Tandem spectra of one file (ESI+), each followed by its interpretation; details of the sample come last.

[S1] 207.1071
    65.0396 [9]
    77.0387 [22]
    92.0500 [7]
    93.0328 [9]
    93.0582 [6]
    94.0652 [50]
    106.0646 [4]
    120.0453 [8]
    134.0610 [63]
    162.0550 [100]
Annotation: Unknown. Retention time: 1.3 min.

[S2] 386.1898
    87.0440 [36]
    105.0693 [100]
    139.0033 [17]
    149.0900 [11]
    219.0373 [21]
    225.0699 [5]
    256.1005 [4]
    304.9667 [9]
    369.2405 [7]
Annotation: By mass alone: 105.0693 C8H9+, 87.0440 C4H7O2+. Retention time: 2.5 min.

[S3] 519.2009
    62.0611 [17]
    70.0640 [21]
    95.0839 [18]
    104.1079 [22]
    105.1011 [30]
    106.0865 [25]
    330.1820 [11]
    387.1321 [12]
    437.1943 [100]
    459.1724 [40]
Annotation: By mass alone: 106.0865 C4H12NO2+, 105.1011 C4H13N2O+, 104.1079 C5H14NO+, 70.0640 C4H8N+. Commonly read as 104.1079 (choline), 70.0640 (proline immonium), though other structures fit. Retention time: 2.7 min.

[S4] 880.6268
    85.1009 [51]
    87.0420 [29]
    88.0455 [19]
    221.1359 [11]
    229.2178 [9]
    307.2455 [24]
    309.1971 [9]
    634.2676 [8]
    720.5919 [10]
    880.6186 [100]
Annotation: By mass alone: 85.1009 C6H13+. Retention time: 3.0 min.

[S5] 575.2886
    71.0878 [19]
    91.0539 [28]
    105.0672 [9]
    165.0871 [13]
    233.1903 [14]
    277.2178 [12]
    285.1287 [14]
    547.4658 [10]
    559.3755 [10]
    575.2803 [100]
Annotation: By mass alone: 91.0539 C7H7+. Commonly read as 91.0539 (benzyl or tropylium), though other structures fit. Retention time: 3.1 min.

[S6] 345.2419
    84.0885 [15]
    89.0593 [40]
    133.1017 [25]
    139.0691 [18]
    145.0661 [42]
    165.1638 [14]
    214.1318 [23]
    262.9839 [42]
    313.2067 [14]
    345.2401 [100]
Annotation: By mass alone: 165.1638 C12H21+, 133.1017 C10H13+, 89.0593 C4H9O2+. Commonly read as 89.0593 (polyethylene glycol unit), though other structures fit. Retention time: 3.2 min.

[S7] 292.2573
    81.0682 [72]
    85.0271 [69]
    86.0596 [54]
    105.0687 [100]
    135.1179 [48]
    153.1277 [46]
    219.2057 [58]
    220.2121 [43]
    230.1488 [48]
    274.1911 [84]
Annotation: By mass alone: 86.0596 C4H8NO+. Retention time: 3.2 min.

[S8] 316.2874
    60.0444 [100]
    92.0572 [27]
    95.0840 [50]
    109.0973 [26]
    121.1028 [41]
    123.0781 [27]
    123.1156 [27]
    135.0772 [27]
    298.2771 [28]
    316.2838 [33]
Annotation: Ion C18H38NO3+, likely [M+H]+ of C18H37NO3; structure open. Retention time: 3.2 min.

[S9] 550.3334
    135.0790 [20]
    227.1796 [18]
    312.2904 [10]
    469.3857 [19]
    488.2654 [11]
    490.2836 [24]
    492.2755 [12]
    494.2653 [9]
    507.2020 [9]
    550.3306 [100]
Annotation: Tentative composition C30H49NO6P+. This ion alone may not settle the call. Retention time: 3.2 min.
Peak assignments: 550.3306 precursor | 494.2653 C26H41NO6P+ (C4H8 lost) | 490.2836 C28H43O5P+• | 488.2654 C28H41O5P+• | 312.2904 C19H38NO2+ | 227.1796 C17H23+

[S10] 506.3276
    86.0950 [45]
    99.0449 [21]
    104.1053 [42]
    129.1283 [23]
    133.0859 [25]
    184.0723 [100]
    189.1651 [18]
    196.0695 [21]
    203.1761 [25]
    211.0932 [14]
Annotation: Tentatively the lipid LPC 17:2 (C25H48NO7P, [M+H]+). Retention time: 3.3 min.
Peak assignments: 184.0723 C5H15NO4P+ | 129.1283 C8H17O+ | 99.0449 C5H7O2+

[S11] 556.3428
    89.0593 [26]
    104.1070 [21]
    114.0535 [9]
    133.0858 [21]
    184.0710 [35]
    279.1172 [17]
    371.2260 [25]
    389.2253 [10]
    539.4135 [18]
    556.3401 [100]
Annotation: By mass alone: 104.1070 C5H14NO+, 89.0593 C4H9O2+. Commonly read as 104.1070 (choline), 89.0593 (polyethylene glycol unit), though other structures fit. Retention time: 3.3 min.

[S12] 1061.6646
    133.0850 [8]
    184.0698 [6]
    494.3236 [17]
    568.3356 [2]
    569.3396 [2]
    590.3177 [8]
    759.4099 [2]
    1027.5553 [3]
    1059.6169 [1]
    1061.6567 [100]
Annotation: Tentatively the lipid LPC 18:2 (C26H50NO7P, [2M+Na]+). This ion alone may not settle the call. Retention time: 3.3 min.

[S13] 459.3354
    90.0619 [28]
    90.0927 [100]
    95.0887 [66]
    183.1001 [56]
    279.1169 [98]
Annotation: Tentative composition C23H48NaO7+. This ion alone may not settle the call. Retention time: 3.3 min.

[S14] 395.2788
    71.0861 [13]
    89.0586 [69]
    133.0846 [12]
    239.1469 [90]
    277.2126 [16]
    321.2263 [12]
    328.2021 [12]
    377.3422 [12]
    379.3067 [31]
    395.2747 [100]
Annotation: By mass alone: 89.0586 C4H9O2+, 71.0861 C5H11+. Commonly read as 89.0586 (polyethylene glycol unit), though other structures fit. Retention time: 3.4 min.

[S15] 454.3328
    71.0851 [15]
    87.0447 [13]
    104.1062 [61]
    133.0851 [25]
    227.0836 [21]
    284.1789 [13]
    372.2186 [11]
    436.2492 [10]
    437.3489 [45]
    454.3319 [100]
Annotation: Tentatively the lipid LPC O-14:0 (C22H48NO6P, [M+H]+). A better scan would help confirm this. Retention time: 3.4 min.
Peak assignments: 454.3319 precursor | 227.0836 C11H16O3P+ | 104.1062 C5H14NO+ | 87.0447 C4H7O2+ | 71.0851 C5H11+

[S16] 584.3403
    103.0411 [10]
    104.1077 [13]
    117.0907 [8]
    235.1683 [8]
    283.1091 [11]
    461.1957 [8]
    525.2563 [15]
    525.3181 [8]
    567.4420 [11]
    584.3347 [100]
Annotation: By mass alone: 104.1077 C5H14NO+. Commonly read as 104.1077 (choline), though other structures fit. Retention time: 3.4 min.

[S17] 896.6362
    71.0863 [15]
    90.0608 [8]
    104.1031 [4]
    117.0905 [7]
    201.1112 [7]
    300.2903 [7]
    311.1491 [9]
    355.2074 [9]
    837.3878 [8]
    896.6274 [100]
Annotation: By mass alone: 71.0863 C5H11+. Retention time: 3.4 min.

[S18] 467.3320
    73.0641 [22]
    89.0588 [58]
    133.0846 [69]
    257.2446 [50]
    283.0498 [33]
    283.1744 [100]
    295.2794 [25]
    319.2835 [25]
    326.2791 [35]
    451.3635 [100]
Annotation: By mass alone: 89.0588 C4H9O2+. Commonly read as 89.0588 (polyethylene glycol unit), though other structures fit. Retention time: 3.5 min.

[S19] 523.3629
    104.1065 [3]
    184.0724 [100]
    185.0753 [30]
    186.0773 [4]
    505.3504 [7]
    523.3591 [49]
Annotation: Composition C26H53NO7P+; not identified further. The selected precursor is its M+1 isotope peak. Retention time: 3.6 min.

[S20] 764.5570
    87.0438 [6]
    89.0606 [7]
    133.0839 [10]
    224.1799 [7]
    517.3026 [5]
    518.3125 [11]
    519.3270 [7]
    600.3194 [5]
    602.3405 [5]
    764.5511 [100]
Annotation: By mass alone: 89.0606 C4H9O2+, 87.0438 C4H7O2+. Commonly read as 89.0606 (polyethylene glycol unit), though other structures fit. Retention time: 3.6 min.

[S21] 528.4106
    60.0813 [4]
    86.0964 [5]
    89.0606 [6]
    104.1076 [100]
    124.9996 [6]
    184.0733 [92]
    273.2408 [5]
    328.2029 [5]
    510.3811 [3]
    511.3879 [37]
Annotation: By mass alone: 104.1076 C5H14NO+, 89.0606 C4H9O2+, 86.0964 C5H12N+. Commonly read as 104.1076 (choline), though other structures fit. Retention time: 3.6 min.

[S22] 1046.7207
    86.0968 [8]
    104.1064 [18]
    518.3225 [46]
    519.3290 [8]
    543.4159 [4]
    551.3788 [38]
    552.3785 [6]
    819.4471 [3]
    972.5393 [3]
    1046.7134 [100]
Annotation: By mass alone: 104.1064 C5H14NO+, 86.0968 C5H12N+. Commonly read as 104.1064 (choline), 86.0968 (leucine or isoleucine immonium), though other structures fit. Retention time: 3.7 min.

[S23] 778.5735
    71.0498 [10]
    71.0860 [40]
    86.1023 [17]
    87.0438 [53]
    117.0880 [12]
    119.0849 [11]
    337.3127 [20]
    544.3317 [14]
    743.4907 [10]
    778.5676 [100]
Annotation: By mass alone: 119.0849 C9H11+, 87.0438 C4H7O2+, 71.0860 C5H11+, 71.0498 C4H7O+. Retention time: 3.8 min.

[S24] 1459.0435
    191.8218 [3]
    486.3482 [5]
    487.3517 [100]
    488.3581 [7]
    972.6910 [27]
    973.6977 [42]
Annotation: Tentatively CCCCCC=CCC=CCCCCCCCC(=O)OCCOCCOCCOCCOCCOCCOCCOCCOCCOCCO or a related isomer (C38H72O12, [2M+NH4]+). This ion alone may not settle the call. Retention time: 3.8 min.
Peak assignments: 973.6977 C50H101O17+ | 488.3581 C26H50NO7+

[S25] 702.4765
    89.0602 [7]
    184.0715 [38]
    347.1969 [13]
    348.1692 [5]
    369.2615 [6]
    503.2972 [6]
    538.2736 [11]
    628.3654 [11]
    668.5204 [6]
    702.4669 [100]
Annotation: Tentative composition C37H69NO9P+. Retention time: 3.9 min.

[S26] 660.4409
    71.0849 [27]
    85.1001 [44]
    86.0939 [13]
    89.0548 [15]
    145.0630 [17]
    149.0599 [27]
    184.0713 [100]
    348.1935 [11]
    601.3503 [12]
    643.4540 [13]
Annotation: By mass alone: 85.1001 C6H13+, 71.0849 C5H11+. Retention time: 3.9 min.

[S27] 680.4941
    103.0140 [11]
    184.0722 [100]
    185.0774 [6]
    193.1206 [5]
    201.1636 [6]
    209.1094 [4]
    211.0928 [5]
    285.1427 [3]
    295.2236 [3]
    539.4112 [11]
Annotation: Tentative composition C35H71NO9P+. Retention time: 3.9 min.
Peak assignments: 201.1636 C15H21+ | 184.0722 C5H15NO4P+

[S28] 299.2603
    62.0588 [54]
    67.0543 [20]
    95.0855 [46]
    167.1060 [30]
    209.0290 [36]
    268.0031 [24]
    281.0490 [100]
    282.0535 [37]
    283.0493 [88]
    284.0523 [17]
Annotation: Tentative composition C18H35O3+. Retention time: 3.9 min.

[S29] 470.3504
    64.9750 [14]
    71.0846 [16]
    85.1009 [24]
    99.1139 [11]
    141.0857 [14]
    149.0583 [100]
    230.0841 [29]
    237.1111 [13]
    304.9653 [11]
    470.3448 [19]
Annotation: By mass alone: 85.1009 C6H13+, 71.0846 C5H11+. Retention time: 4.0 min.

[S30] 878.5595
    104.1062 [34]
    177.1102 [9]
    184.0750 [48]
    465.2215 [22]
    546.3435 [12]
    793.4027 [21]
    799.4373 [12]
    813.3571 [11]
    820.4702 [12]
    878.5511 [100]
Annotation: Tentative composition C48H81NO11P+. Retention time: 4.2 min.
Peak assignments: 878.5511 precursor | 820.4702 C44H71NO11P+ (C4H10 lost) | 546.3435 C31H48NO7+ | 184.0750 C12H10NO+ | 104.1062 C5H14NO+

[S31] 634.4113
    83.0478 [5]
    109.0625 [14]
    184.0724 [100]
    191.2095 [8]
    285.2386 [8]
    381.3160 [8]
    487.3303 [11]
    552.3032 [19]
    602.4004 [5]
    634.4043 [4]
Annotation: Probably PS 26:0, C32H62NO10P, as [M+H-H2O]+. Retention time: 4.3 min.
Peak assignments: 634.4043 precursor | 487.3303 C30H48O3P+ | 184.0724 C5H15NO4P+

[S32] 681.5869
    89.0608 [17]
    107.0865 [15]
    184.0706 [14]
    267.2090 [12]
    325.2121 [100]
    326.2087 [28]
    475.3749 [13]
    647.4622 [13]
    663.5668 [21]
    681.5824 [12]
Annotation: Not annotated. Retention time: 4.5 min.

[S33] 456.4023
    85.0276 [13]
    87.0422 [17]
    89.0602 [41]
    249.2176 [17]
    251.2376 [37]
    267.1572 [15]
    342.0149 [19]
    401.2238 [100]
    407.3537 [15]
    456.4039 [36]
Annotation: By mass alone: 89.0602 C4H9O2+, 85.0276 C4H5O2+. Commonly read as 89.0602 (polyethylene glycol unit), though other structures fit. Retention time: 4.6 min.

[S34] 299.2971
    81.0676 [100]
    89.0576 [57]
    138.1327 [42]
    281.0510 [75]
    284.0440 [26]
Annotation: Tentative composition C19H39O2+. Retention time: 4.7 min.

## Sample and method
Acquired on: 6560 Q-TOF LC/MS
Study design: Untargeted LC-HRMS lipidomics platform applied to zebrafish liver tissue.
Preparation in this study: Lipid extraction of zebrafish liver; LC-MS/MS on an Agilent 6560 ion mobility Q-TOF, MS2 acquisition of pooled QC samples.
Run type: pooled QC
Project: Lipidomics of zebrafish liver tissues
MassIVE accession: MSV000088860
